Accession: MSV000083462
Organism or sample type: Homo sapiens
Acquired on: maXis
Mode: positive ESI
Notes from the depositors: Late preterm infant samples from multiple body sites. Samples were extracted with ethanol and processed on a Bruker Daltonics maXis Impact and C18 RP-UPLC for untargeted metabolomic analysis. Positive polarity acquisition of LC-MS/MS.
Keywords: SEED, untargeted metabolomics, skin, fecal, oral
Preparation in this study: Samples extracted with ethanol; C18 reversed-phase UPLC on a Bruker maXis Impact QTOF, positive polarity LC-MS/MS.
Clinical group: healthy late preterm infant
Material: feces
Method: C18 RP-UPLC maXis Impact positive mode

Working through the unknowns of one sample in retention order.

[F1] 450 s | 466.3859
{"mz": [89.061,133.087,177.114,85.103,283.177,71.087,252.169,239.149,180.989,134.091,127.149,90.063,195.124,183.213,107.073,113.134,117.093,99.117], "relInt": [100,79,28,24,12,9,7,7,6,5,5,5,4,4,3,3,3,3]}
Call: Small ions: 89.061 C4H9O2+, 85.103 C6H13+, 71.087 C5H11+.

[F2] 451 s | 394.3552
{"mz": [89.061,195.124,133.087,85.103,151.098,71.088,177.112,377.330,230.155,196.129,251.082,145.104,134.091,159.120,378.335,99.119,249.045,391.756], "relInt": [100,65,54,27,25,20,16,14,10,8,8,7,6,6,6,6,6,6], "ann": ["","C8H19O5+","","C6H13+","C6H15O4+","","","C21H45O5+ loss of NH3","","","","","","","","","",""]}
Call: Tentatively 2-[2-[2-(2-tridecoxyethoxy)ethoxy]ethoxy]ethanol, CCCCCCCCCCCCCOCCOCCOCCOCCO or a related isomer (C21H44O5, [M+NH4]+). Class: Organooxygen compounds. Estimated probability 0.59.
Chance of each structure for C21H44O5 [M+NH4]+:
2-[2-[2-(2-tridecoxyethoxy)ethoxy]ethoxy]ethanol, CCCCCCCCCCCCCOCCOCCOCCOCCO, p=0.59
other, p=0.41

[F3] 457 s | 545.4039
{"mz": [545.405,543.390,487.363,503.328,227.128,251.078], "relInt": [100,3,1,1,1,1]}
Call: Best ion formula, uncertain: C28H58NaO8+. This ion alone may not settle the call.

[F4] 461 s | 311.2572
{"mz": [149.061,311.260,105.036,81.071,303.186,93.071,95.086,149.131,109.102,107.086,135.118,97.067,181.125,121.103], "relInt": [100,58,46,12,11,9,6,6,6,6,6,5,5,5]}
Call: Small ions: 135.118 C10H15+, 109.102 C8H13+, 97.067 C6H9O+, 93.071 C7H9+, 81.071 C6H9+.

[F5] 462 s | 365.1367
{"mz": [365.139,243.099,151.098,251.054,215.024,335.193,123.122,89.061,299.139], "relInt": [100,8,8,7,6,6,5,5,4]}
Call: Best ion formula, uncertain: C20H22NaO5+. A better scan would help confirm this.

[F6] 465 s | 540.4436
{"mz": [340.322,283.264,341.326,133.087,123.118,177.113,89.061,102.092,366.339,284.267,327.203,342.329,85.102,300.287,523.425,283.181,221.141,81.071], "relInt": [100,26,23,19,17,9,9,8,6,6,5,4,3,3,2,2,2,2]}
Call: Best ion formula, uncertain: C28H62NO8+. A better scan would help confirm this.

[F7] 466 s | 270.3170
{"mz": [270.317,85.102,71.085,93.072], "relInt": [100,14,11,3], "ann": ["C18H40N+ precursor","C6H13+","C5H11+",""]}
Call: The ion is C18H40N+. Class: Organonitrogen compounds. A better scan would help confirm this. Estimated probability 0.98.

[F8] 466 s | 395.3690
{"mz": [145.102,159.118,395.369,147.118,133.102,173.133,131.087,105.070,157.102,199.150,95.087,107.086,81.071,161.132,119.086,123.118,135.117,213.165], "relInt": [100,99,72,52,39,28,27,24,22,21,20,20,19,19,18,17,15,15], "ann": ["C11H13+","C12H15+","C29H47+ precursor","C11H15+","C10H13+","C13H17+","C10H11+","C8H9+","C12H13+","C15H19+","C7H11+","C8H11+","C6H9+","C12H17+","C9H11+","C9H15+","C10H15+","C16H21+"]}
Call: Best ion formula, uncertain: C29H47+. Class: Steroids and steroid derivatives. Estimated probability 0.88.
Chance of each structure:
Ikshusterol, CCC(CCC(C)C1CCC2C3C(O)C=C4CC(O)CCC4(C)C3CCC12C)C(C)C as [M+H-2H2O]+, p=0.19
Stigmast-4-ene-3,6-diol, CCC(CCC(C)C1CCC2C3CC(O)C4=CC(O)CCC4(C)C3CCC12C)C(C)C as [M+H-2H2O]+, p=0.04
CCC(CCC(C)C1CCC2C3C=CC4=CC=CCC4(C)C3CCC12C)C(C)C as [M+H]+, p=0.04
other, p=0.73

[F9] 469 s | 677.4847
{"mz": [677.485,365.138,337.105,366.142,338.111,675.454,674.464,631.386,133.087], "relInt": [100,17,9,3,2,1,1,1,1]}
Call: Best ion formula, uncertain: C34H70NaO11+. This ion alone may not settle the call.

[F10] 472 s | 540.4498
{"mz": [133.087,89.061,177.113,327.201,523.422,197.228,85.102,239.151,537.373,524.430,109.102,221.138,285.279,178.115,340.320,71.087,540.444,328.207], "relInt": [100,51,41,32,20,17,10,8,8,7,7,7,6,6,6,5,5,5], "ann": ["","","","C14H31O8+","C28H59O8+ loss of NH3","C14H29+","C6H13+","C10H23O6+","","","C8H13+","","C18H37O2+","","","C5H11+","C28H62NO8+ precursor",""]}
Call: Tentatively CCCCCCCCCCCCCCOCCOCCOCCOCCOCCOCCOCCO or a related isomer (C28H58O8, [M+NH4]+). A better scan would help confirm this. Estimated probability 0.51.
Chance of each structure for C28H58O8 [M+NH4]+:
CCCCCCCCCCCCCCOCCOCCOCCOCCOCCOCCOCCO, p=0.51
other, p=0.49

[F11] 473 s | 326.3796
{"mz": [326.379,186.223,184.209,187.226,286.312,251.086,81.072], "relInt": [100,19,3,1,1,1,1], "ann": ["C22H48N+ precursor","C12H28N+","","","","",""]}
Call: Tentatively Didecyl-dimethylammonium, CCCCCCCCCC[N+](C)(C)CCCCCCCCCC or a related isomer (C22H48N, [M]+). Class: Organonitrogen compounds. A better scan would help confirm this. Estimated probability 0.67.
Chance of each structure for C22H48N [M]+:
Didecyl-dimethylammonium, CCCCCCCCCC[N+](C)(C)CCCCCCCCCC, p=0.67
other, p=0.33

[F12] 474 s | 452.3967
{"mz": [133.087,245.228,89.061,239.150,325.292,95.088,269.228,177.120,137.132,109.101,123.118,135.119,147.116,85.104,149.134,425.344,145.100,185.129], "relInt": [100,82,63,55,54,52,29,29,27,26,25,25,24,21,17,16,15,15], "ann": ["","C18H29+","","C10H23O6+","","C7H11+","","","C10H17+","C8H13+","C9H15+","C10H15+","","","C11H17+","","",""]}
Call: Best ion formula, uncertain: C24H54NO6+. Estimated probability 0.60.
Chance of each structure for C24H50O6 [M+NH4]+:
CCCCCCCCCCCCCCOCCOCCOCCOCCOCCO, p=0.40
other, p=0.60

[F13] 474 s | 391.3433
{"mz": [145.102,159.117,147.117,133.101,131.087,95.087,173.134,157.103,199.148,105.069,109.103,107.086,161.132,123.117,119.085,135.118,117.070,93.072], "relInt": [100,90,53,34,33,32,28,27,22,21,21,18,18,17,16,15,14,14], "ann": ["C11H13+","C12H15+","C11H15+","C10H13+","C10H11+","C7H11+","C13H17+","","","C8H9+","C8H13+","C8H11+","C12H17+","C9H15+","C9H11+","C10H15+","C9H9+","C7H9+"]}
Call: Best ion formula, uncertain: C22H47O5+. This spectrum alone may not be enough to confirm it. Estimated probability 0.62.
Chance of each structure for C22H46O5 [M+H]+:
2-[2-[2-(2-tetradecoxyethoxy)ethoxy]ethoxy]ethanol, CCCCCCCCCCCCCCOCCOCCOCCOCCO, p=0.12
other, p=0.88

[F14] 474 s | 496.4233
{"mz": [133.087,89.060,493.328,283.177,477.335,494.337,322.347,479.398,177.113,142.086,195.115,121.101,478.341,71.087,95.088,107.083,154.085], "relInt": [100,69,69,45,40,34,30,22,18,17,14,14,12,12,11,11,10], "ann": ["","","","C12H27O7+","","","","C26H55O7+ loss of NH3","","","","C9H13+","","C5H11+","","","C8H12NO2+"]}
Call: Tentatively 3,6,9,12,15,18-Hexaoxadotriacontan-1-ol, CCCCCCCCCCCCCCOCCOCCOCCOCCOCCOCCO or a related isomer (C26H54O7, [M+NH4]+). Class: Organooxygen compounds. Estimated probability 0.53.
Chance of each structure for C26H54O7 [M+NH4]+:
3,6,9,12,15,18-Hexaoxadotriacontan-1-ol, CCCCCCCCCCCCCCOCCOCCOCCOCCOCCOCCO, p=0.53
other, p=0.47

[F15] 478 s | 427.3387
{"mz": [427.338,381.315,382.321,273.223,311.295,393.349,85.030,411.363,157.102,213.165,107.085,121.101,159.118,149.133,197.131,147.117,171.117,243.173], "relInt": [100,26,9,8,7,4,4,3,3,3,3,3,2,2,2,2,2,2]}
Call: Mass differences fit H2S to 393.349. Small ions: 159.118 C12H15+, 157.102 C12H13+, 85.030 C4H5O2+.
